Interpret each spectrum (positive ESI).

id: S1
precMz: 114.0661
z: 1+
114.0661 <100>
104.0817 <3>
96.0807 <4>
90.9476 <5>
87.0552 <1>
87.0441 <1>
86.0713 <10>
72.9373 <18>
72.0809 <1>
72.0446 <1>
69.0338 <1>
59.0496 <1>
[M+H]+ of C4H7N3O; best candidate, uncertain: Creatinine, CN1CC(=O)NC1=N. RT = 2 s

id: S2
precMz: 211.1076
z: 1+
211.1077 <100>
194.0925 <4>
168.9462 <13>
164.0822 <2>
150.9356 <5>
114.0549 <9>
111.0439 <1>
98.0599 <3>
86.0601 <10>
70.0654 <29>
Tentatively Cyclic-Pro-hyp, O=C1C2CC(O)CN2C(=O)C2CCCN12 or a related isomer (C10H14N2O3, [M+H]+). RT = 2 s.
Peaks: 70.0654 = C4H8N+ | 86.0601 = C4H8NO+ | 98.0599 = C5H8NO+ | 111.0439 = C6H7O2+ | 114.0549 = C5H8NO2+ | 211.1077 = C10H15N2O3+ (precursor)
Structure candidates for C10H14N2O3 [M+H]+, most likely first: 0.61 Cyclic-Pro-hyp, O=C1C2CC(O)CN2C(=O)C2CCCN12 | 0.39 not listed

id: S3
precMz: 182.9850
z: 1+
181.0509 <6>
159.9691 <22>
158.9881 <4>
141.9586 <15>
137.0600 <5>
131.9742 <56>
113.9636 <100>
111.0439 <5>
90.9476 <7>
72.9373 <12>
Reads as inorganic or metal-containing ion. RT = 3 s

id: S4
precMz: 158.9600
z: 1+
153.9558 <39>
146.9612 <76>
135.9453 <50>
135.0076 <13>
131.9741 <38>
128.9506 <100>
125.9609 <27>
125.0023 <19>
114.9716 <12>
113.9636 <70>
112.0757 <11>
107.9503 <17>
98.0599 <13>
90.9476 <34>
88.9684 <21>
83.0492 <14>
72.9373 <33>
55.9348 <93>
Reads as inorganic or metal-containing ion. RT = 4 s

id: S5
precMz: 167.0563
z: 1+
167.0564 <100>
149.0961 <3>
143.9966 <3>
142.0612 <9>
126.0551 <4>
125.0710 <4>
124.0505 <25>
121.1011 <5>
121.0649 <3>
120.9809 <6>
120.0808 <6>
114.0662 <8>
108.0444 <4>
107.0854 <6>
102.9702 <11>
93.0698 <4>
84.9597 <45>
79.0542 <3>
Likely formula C6H6N4O2 ([M+H]+, ion C6H7N4O2+). RT = 4 s

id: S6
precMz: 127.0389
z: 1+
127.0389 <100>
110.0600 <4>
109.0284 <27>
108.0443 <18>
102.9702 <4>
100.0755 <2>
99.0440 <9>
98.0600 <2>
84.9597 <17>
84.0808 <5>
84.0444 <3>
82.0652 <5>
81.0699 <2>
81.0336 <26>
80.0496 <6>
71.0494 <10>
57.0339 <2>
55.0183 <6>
Neutral losses: H2O to 109.0284, CO to 99.0440, CH2O2 to 81.0336. By mass alone: 109.0284 C6H5O2+, 99.0440 C5H7O2+, 81.0336 C5H5O+, 71.0494 C4H7O+, 57.0339 C3H5O+, 55.0183 C3H3O+. RT = 4 s

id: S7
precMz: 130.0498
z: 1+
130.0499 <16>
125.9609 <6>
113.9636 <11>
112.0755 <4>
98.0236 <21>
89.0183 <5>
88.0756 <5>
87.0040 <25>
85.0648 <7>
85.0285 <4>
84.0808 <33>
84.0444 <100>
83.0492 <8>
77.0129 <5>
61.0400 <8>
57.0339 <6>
Likely formula C5H7NO3 ([M+H]+, ion C5H8NO3+). RT = 5 s.
Peaks: 57.0339 = C3H5O+ | 84.0444 = C4H6NO+ | 85.0285 = C4H5O2+ | 98.0236 = C4H4NO2+ | 130.0499 = C5H8NO3+ (precursor)

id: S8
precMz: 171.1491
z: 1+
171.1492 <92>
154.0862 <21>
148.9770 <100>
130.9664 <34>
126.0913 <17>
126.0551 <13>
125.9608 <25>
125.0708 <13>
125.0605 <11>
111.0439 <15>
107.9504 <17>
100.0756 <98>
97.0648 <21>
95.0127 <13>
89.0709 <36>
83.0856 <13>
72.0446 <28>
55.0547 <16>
The ion is C9H19N2O+. A better scan would help confirm this. RT = 5 s

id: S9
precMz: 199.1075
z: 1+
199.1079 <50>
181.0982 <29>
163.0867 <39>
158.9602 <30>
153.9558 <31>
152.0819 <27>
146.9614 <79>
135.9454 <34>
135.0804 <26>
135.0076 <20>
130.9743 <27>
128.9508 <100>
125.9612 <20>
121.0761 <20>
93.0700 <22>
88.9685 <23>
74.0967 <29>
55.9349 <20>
Best ion formula, uncertain: C9H15N2O3+. Much of the strong signal is not assigned to this ion. RT = 5 s

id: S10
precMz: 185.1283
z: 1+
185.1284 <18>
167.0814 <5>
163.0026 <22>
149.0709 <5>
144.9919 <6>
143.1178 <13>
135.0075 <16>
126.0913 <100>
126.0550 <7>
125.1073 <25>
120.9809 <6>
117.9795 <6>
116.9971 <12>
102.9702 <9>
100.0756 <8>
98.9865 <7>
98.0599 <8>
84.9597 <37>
Likely formula C9H16N2O2 ([M+H]+, ion C9H17N2O2+). RT = 5 s.
Peaks: 98.0599 = C5H8NO+ | 100.0756 = C5H10NO+ | 125.1073 = C7H13N2+ | 126.0550 = C6H8NO2+ | 126.0913 = C7H12NO+ | 143.1178 = C7H15N2O+ | 185.1284 = C9H17N2O2+ (precursor)
Structure candidates for C9H16N2O2 [M+H]+, most likely first: 0.46 N-[3-(2-oxopyrrolidin-1-yl)propyl]acetamide, CC(=O)NCCCN1CCCC1=O | 0.54 not listed

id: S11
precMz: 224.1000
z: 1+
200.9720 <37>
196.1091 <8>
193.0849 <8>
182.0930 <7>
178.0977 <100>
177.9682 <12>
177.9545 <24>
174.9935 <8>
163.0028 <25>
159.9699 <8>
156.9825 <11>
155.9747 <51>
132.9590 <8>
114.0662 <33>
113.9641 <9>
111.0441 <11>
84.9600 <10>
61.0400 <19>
By mass alone: 114.0662 C4H8N3O+, 111.0441 C6H7O2+. RT = 5 s

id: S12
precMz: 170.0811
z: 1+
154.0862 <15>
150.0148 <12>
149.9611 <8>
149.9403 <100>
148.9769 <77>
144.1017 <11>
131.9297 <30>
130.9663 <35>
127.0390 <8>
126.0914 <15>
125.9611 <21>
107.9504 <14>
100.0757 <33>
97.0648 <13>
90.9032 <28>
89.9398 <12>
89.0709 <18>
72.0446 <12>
Reads as inorganic or metal-containing ion. RT = 6 s

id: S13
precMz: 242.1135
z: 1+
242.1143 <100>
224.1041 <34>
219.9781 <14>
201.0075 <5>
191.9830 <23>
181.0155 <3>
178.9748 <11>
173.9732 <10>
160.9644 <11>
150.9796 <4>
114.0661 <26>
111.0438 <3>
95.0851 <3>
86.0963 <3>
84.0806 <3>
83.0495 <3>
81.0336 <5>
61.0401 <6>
Neutral losses: H2O to 224.1041. By mass alone: 114.0661 C4H8N3O+, 111.0438 C6H7O2+, 95.0851 C7H11+, 86.0963 C5H12N+, 84.0806 C5H10N+, 83.0495 C5H7O+, 81.0336 C5H5O+. RT = 6 s

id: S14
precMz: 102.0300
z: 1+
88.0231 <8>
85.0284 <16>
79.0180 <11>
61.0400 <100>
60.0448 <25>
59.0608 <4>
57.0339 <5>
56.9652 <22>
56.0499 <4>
By mass alone: 85.0284 C4H5O2+, 57.0339 C3H5O+. RT = 7 s

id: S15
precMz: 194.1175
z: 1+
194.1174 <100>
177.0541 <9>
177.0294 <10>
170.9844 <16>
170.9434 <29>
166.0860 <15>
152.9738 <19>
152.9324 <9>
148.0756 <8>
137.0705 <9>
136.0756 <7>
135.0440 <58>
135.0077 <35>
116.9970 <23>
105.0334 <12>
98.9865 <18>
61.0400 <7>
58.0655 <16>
The ion is C11H16NO2+. RT = 7 s

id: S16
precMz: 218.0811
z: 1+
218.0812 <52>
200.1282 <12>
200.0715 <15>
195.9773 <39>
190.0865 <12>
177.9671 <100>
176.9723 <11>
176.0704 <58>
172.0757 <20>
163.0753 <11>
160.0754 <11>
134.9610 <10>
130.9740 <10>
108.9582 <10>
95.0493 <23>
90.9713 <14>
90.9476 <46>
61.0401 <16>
Best ion formula, uncertain: C12H12NO3+. Much of the strong signal is not assigned to this ion. RT = 7 s

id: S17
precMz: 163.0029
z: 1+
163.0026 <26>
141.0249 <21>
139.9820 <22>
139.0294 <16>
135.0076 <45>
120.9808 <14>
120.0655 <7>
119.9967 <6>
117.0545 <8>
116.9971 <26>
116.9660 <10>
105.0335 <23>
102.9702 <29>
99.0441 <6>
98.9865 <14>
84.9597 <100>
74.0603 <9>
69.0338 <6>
Reads as calcium adduct ion (CaC3H6N3ONa+). RT = 8 s

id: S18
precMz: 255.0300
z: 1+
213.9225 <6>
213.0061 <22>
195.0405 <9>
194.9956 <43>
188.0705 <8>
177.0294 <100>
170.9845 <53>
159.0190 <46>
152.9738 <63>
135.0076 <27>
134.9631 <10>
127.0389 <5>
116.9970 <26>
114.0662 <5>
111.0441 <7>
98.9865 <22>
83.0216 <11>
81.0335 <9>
Reads as inorganic or metal-containing ion. A better scan would help confirm this. RT = 8 s

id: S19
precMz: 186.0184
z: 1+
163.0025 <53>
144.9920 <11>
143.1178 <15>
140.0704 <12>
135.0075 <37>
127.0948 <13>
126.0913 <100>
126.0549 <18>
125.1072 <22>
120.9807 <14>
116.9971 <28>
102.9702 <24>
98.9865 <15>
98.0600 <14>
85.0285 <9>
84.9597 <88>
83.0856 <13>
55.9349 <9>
No confident match or formula. RT = 9 s

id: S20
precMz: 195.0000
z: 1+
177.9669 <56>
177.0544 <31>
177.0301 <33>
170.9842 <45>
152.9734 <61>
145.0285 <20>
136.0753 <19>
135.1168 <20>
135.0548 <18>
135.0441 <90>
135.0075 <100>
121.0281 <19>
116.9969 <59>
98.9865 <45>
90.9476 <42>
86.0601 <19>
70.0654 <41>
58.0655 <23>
Reads as calcium adduct ion (CaC4H11O4S+). RT = 9 s

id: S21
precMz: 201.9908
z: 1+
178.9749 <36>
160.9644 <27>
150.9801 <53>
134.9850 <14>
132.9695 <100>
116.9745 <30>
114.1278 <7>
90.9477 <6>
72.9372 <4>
Reads as inorganic or metal-containing ion. RT = 9 s

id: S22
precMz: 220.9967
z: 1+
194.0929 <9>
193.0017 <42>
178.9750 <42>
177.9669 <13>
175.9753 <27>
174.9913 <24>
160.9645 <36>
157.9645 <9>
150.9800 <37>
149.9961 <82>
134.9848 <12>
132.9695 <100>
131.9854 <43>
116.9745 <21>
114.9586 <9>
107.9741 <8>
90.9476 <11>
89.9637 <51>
Reads as inorganic or metal-containing ion. RT = 9 s

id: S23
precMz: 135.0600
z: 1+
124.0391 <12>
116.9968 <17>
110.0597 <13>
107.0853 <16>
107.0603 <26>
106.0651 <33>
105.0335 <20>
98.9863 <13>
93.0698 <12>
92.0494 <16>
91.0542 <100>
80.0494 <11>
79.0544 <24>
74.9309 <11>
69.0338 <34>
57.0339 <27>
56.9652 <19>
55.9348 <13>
By mass alone: 57.0339 C3H5O+. RT = 10 s

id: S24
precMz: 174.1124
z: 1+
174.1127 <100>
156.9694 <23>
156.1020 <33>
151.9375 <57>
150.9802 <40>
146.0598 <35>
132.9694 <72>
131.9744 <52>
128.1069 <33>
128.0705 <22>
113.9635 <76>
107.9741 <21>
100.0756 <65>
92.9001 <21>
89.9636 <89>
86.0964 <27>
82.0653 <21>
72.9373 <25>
Likely formula C8H15NO3 ([M+H]+, ion C8H16NO3+). Much of the strong signal is not assigned to this ion. RT = 10 s

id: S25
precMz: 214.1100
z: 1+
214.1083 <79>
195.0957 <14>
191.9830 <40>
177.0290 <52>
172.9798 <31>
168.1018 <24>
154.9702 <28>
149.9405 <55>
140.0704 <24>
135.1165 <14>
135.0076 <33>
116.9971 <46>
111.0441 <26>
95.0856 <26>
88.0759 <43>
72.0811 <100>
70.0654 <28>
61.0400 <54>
By mass alone: 135.1165 C10H15+, 95.0856 C7H11+, 72.0811 C4H10N+, 70.0654 C4H8N+. Possible markers: 70.0654 (proline immonium). RT = 10 s

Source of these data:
Species: Homo sapiens
Mass spectrometer: Q Exactive
Preparation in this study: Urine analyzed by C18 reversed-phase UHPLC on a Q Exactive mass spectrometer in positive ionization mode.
Clinical group: healthy
Material: urine
Method: C18 RP-UHPLC positive mode, Q Exactive
Project: SEED Grants - - Urine
MassIVE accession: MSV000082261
